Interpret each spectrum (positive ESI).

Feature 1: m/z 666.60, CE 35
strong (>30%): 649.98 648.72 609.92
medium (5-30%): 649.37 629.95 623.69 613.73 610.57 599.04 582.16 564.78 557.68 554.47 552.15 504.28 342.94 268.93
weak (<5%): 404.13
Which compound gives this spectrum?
Likely inorganic or metal-containing ion. RT 6033 s.

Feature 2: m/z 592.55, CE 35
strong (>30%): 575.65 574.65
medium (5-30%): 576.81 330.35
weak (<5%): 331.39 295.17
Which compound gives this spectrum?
Likely inorganic or metal-containing ion. RT 6075 s.

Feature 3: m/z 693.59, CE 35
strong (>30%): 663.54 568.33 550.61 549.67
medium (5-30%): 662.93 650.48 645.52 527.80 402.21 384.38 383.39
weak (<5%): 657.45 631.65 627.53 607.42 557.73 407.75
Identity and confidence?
Likely inorganic or metal-containing ion. RT 6266 s.

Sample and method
Listed for the study as a whole: food metagenome, blank sample
Instrument: LTQ-FT (Thermo Fisher Scientific)
Sample metadata: food: Liquid milk; organism: food metagenome
Project: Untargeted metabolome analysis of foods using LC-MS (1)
